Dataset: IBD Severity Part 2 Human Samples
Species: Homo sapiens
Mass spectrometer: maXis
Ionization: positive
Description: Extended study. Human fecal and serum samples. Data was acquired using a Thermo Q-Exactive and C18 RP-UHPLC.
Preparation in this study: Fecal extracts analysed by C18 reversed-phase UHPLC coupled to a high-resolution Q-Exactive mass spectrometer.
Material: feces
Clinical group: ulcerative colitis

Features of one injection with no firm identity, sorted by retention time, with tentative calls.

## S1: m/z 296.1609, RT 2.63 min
119.047 = 3.8
120.078 = 4.9
136.074 = 4.9 [C8H10NO+]
147.079 = 15.3 [C10H11O+]
161.092 = 3.4
162.101 = 100.0 [C9H12N3+]
163.105 = 7.2
174.106 = 4.0
175.110 = 5.0 [C12H15O+]
220.026 = 4.5
248.019 = 3.4
278.153 = 3.1
296.158 = 45.0 [C14H22N3O4+ precursor]
-> Ion C14H22N3O4+, likely [M+H]+ of C14H21N3O4; structure open.
Structure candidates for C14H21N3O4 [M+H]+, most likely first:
Cc1cc2nc(N)n(CC(O)C(O)C(O)CO)c2cc1C (in silico) (19%)
other (81%)

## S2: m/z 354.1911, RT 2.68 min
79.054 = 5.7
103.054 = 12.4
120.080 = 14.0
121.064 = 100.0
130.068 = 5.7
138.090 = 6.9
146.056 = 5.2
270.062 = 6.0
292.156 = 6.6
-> Formula candidates: C18H28NO6+ 0.55. Assuming C18H28NO6+: main product ions: 121.064 C8H9O+, 103.054 C8H7+, 79.054 C6H7+.

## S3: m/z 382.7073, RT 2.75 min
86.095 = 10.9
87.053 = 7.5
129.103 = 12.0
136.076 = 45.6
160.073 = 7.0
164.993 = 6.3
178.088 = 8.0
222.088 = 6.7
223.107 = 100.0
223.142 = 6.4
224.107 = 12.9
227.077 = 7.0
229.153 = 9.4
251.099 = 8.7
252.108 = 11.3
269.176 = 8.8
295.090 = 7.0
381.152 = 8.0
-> Fragments with one fitting formula: 136.076 C8H10NO+, 86.095 C5H12N+. Possible markers: 136.076 (tyrosine immonium).

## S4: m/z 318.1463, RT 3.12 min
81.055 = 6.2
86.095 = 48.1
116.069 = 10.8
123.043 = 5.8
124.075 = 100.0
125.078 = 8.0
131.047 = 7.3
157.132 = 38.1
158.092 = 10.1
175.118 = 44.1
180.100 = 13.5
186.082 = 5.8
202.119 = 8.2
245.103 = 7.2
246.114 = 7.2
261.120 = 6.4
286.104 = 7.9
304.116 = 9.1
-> Fragments with one fitting formula: 116.069 C5H10NO2+, 86.095 C5H12N+. Possible markers: 86.095 (leucine or isoleucine immonium). Formula candidates: C16H20N3O4+ 0.17.

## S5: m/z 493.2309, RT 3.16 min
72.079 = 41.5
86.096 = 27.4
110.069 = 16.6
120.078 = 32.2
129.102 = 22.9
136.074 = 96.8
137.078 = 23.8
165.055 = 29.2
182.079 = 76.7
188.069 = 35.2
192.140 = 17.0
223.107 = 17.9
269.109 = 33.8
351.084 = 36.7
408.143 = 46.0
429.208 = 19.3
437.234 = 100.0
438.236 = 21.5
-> Precursor loses CH2O2 + H2O to 429.208. Fragments with one fitting formula: 86.096 C5H12N+, 72.079 C4H10N+. Possible markers: 86.096 (leucine or isoleucine immonium).

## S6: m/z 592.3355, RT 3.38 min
70.063 = 17.7 [C4H8N+]
86.095 = 8.5 [C5H12N+]
87.044 = 15.4 [C4H7O2+]
89.058 = 67.2
133.085 = 83.4
136.075 = 11.7 [C8H10NO+]
157.094 = 9.5
177.109 = 34.2
180.099 = 8.3
185.092 = 17.9 [C11H11N3+•]
186.098 = 10.8
229.153 = 100.0 [C11H21N2O3+]
230.157 = 16.6
249.160 = 33.5 [C19H21+]
277.149 = 10.9 [C10H21N4O5+]
316.185 = 16.2
364.194 = 8.9
386.174 = 9.4 [C18H28NO8+]
-> Ion formula probably C29H46N5O8+. This scan alone may not settle the call.

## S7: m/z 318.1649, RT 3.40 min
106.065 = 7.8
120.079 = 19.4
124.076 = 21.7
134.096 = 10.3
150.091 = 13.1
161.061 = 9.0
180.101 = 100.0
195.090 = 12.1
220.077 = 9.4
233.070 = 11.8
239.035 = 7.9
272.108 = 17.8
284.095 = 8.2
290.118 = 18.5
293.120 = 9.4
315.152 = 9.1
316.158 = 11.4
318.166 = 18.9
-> Fragments with one fitting formula: 150.091 C9H12NO+, 134.096 C9H12N+, 124.076 C7H10NO+, 106.065 C7H8N+.

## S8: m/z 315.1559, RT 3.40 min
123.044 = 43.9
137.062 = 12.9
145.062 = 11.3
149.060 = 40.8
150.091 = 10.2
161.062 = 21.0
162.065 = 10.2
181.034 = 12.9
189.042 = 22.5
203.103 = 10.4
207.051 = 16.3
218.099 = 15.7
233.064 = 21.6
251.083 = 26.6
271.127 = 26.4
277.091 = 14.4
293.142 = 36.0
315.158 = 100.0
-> Fragments with one fitting formula: 150.091 C9H12NO+, 123.044 C7H7O2+.

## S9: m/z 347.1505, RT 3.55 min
103.054 = 14.8 [C8H7+]
123.043 = 100.0 [C7H7O2+]
124.047 = 8.3
131.049 = 37.9 [C9H7O+]
132.052 = 5.1
145.067 = 3.4
147.043 = 3.6
149.058 = 20.7 [C9H9O2+]
163.074 = 5.7 [C10H11O2+]
165.054 = 5.6 [C9H9O3+]
180.099 = 3.4
205.041 = 3.2
227.056 = 3.7
245.063 = 5.5
250.935 = 3.0
-> Tentatively Hirsutanonol, O=C(CCc1ccc(O)c(O)c1)CC(O)CCc1ccc(O)c(O)c1 or a related isomer (C19H22O6, [M+H]+).
Structure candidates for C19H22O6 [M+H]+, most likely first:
Hirsutanonol, O=C(CCc1ccc(O)c(O)c1)CC(O)CCc1ccc(O)c(O)c1 (38%)
1,7-bis(3,4-dihydroxyphenyl)-6-hydroxyheptan-3-one, O=C(CCc1ccc(O)c(O)c1)CCC(O)Cc1ccc(O)c(O)c1 (10%)
other (52%)

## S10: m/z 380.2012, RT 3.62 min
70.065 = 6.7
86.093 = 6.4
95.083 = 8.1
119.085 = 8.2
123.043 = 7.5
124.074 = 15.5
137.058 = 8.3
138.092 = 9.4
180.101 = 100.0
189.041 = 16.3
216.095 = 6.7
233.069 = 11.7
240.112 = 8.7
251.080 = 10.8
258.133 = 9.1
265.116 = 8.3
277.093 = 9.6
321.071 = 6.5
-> Fragments with one fitting formula: 119.085 C9H11+, 70.065 C4H8N+.

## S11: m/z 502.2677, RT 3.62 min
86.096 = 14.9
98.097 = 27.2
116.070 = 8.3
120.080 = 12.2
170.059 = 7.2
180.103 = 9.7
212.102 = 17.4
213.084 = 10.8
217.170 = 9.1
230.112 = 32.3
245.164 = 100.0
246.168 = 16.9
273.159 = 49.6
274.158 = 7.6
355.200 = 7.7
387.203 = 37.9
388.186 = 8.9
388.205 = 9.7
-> Fragments with one fitting formula: 120.080 C8H10N+, 116.070 C5H10NO2+, 86.096 C5H12N+.

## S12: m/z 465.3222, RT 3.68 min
81.069 = 24.5 [C6H9+]
99.080 = 13.0 [C6H11O+]
125.093 = 18.2
145.101 = 12.1 [C11H13+]
173.095 = 19.8 [C12H13O+]
189.086 = 12.1
191.104 = 16.2 [C12H15O2+]
209.115 = 14.9 [C12H17O3+]
217.155 = 10.6 [C15H21O+]
227.142 = 35.5 [C16H19O+]
229.157 = 11.1 [C16H21O+]
239.179 = 12.7
267.176 = 17.1 [C12H27O6+]
285.185 = 49.1
303.195 = 69.7 [C19H27O3+]
304.200 = 11.7
411.290 = 14.1
465.319 = 100.0 [C27H45O6+ precursor]
-> Tentatively Ecdysone, CC(C(O)CCC(C)(C)O)C1CCC2(O)C3=CC(=O)C4CC(O)C(O)CC4(C)C3CCC12C or a related isomer (C27H44O6, [M+H]+).
Structure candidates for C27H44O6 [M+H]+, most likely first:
CC(C)(O)CCC(O)C(C)(O)C1CCC2C3=CC(=O)C4CC(O)C(O)CC4(C)C3CCC21C (14%)
Ecdysone, CC(C(O)CCC(C)(C)O)C1CCC2(O)C3=CC(=O)C4CC(O)C(O)CC4(C)C3CCC12C (5%)
2-Deoxy-20-hydroxyecdysone, CC(C)(O)CCC(O)C(C)(O)C1CCC2(O)C3=CC(=O)C4CC(O)CCC4(C)C3CCC12C (3%)
other (78%)

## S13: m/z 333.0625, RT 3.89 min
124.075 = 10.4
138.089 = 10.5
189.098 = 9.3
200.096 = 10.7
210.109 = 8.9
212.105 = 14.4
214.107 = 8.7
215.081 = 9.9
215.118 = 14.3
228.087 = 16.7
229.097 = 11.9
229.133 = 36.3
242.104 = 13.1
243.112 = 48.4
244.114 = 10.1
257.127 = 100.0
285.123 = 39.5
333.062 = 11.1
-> Composition C12H14N4NaO4S+; not identified further. This ion alone may not settle the call. Much of the strong signal is not assigned to this ion.

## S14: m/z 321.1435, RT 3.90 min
106.064 = 16.2 [C7H8N+]
107.071 = 3.7
120.081 = 3.7
132.081 = 4.4
134.058 = 31.5 [C8H8NO+]
135.065 = 7.3 [C5H11O4+]
136.072 = 5.4
148.074 = 100.0 [C9H10NO+]
149.079 = 9.3
150.091 = 3.6
166.085 = 43.8 [C9H12NO2+]
167.089 = 6.1
176.070 = 15.5 [C10H10NO2+]
177.074 = 5.1
194.081 = 30.9 [C10H12NO3+]
195.084 = 5.8
258.110 = 4.0 [C15H16NO3+ (CH5NO2 lost)]
269.070 = 5.2
-> Ion formula probably C16H21N2O5+. This spectrum alone may not be enough to confirm it.

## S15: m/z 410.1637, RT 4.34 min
76.021 = 8.7 [C2H6NS+]
105.072 = 10.2 [C5H13S+]
118.031 = 6.5 [C4H8NOS+]
122.026 = 58.3 [C3H8NO2S+]
124.072 = 8.6
131.048 = 7.6 [C9H7O+]
135.046 = 11.7 [C5H11O2S+]
137.058 = 5.9 [C8H9O2+]
146.026 = 16.2 [C5H8NO2S+]
149.059 = 100.0 [C9H9O2+]
150.062 = 10.4
160.122 = 5.8
163.077 = 12.6 [C7H15O2S+]
164.034 = 11.3
229.121 = 9.0 [C15H17O2+]
285.124 = 7.6
288.118 = 7.0 [C16H18NO4+]
347.157 = 6.5
-> Ion C20H28NO6S+, likely [M+H]+ of C20H27NO6S; structure open.

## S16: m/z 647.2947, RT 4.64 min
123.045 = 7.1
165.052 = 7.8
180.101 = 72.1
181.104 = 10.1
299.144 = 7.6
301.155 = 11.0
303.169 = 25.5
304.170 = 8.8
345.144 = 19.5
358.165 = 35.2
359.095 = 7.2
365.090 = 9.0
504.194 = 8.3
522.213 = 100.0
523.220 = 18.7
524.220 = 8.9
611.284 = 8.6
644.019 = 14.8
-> Formula candidates: C34H44N2NaO9+ 0.09.

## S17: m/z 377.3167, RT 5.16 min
70.063 = 10.4
72.079 = 5.3
146.098 = 4.2
150.127 = 5.4 [C10H16N+]
161.121 = 5.2
164.141 = 6.5 [C11H18N+]
204.172 = 14.0 [C14H22N+]
250.180 = 6.6
288.228 = 6.4 [C19H30NO+ (C4H11NO lost)]
290.212 = 11.5
291.217 = 4.8
304.228 = 4.2
306.242 = 33.2 [C19H32NO2+ (C4H9N lost)]
307.250 = 7.0
308.260 = 35.5
309.264 = 6.5
360.287 = 100.0 [C23H38NO2+ (NH3 lost)]
361.292 = 16.1
-> Ion C23H41N2O2+, likely [M+H]+ of C23H40N2O2; structure open.

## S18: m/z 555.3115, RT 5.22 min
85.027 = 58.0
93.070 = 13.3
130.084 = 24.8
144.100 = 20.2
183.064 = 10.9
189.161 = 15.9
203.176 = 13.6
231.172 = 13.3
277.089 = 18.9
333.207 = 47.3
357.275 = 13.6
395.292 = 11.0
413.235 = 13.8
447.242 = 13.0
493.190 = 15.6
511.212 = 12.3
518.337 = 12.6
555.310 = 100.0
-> Fragments with one fitting formula: 93.070 C7H9+.

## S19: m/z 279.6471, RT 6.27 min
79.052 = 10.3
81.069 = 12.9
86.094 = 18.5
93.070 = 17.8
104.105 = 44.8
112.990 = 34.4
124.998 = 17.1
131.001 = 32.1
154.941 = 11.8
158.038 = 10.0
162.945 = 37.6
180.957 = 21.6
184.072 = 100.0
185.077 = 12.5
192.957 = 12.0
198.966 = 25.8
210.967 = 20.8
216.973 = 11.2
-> Unknown.

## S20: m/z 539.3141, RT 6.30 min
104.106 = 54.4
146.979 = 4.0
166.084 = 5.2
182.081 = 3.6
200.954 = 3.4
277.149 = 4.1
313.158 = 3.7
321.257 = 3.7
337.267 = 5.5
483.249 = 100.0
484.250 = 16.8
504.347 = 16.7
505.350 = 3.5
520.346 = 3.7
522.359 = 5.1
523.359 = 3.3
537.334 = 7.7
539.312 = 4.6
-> Precursor loses C4H8 to 483.249. Fragments with one fitting formula: 104.106 C5H14NO+. Possible markers: 104.106 (choline).

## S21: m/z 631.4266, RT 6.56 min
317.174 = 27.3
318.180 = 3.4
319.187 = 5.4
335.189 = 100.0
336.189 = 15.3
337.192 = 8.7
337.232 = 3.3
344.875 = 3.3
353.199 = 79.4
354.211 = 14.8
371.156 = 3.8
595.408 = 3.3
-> Formula candidates: C34H65O6P2+ 0.09.

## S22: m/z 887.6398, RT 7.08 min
413.194 = 4.5 [C24H29O6+]
455.312 = 100.0
456.316 = 39.2
457.323 = 7.1
477.198 = 7.6
513.270 = 13.0
845.563 = 7.3
846.584 = 5.5
-> Ion formula probably C54H88NaO8+. This ion alone may not settle the call.

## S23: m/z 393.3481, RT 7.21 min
72.044 = 3.9
72.079 = 10.6 [C4H10N+]
73.085 = 3.4
95.084 = 11.3 [C7H11+]
109.099 = 3.8
114.091 = 100.0 [C6H12NO+]
115.095 = 9.2
131.117 = 55.0 [C6H15N2O+]
132.120 = 4.9
137.132 = 3.9
161.131 = 3.4
334.310 = 8.3
339.218 = 4.8
345.241 = 5.6
355.193 = 5.2
-> Ion C24H45N2O2+, likely [M+H]+ of C24H44N2O2; structure open.

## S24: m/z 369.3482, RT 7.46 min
58.960 = 6.2
72.046 = 4.1
72.080 = 9.9 [C4H10N+]
81.070 = 4.3 [C6H9+]
109.102 = 3.5
114.090 = 100.0 [C6H12NO+]
115.093 = 4.2
131.116 = 14.4 [C6H15N2O+]
219.052 = 4.0
310.311 = 15.3
311.310 = 4.6
327.339 = 5.6
-> Tentatively CCCCCCCCCCCCCCCC(=O)NCCCCNC(C)=O or a related isomer (C22H44N2O2, [M+H]+). The candidate was generated in silico. Class: Carboximidic acids and derivatives.
Structure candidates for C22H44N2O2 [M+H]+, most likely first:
CCCCCCCCCCCCCCCC(=O)NCCCCNC(C)=O (in silico) (76%)
other (24%)

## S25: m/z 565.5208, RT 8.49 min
83.084 = 16.0 [C6H11+]
95.084 = 23.1 [C7H11+]
97.100 = 16.2 [C7H13+]
109.100 = 18.9 [C8H13+]
121.101 = 15.8
125.095 = 20.2 [C8H13O+]
135.115 = 48.4 [C10H15+]
139.110 = 21.1 [C9H15O+]
149.132 = 25.0 [C11H17+]
153.126 = 17.8 [C10H17O+]
163.148 = 18.4 [C12H19+]
165.163 = 15.0 [C12H21+]
167.141 = 15.1 [C11H19O+]
181.159 = 11.4
247.240 = 67.5 [C18H31+]
265.253 = 100.0
266.257 = 21.4
529.500 = 13.1
-> Composition C36H69O4+; not identified further.
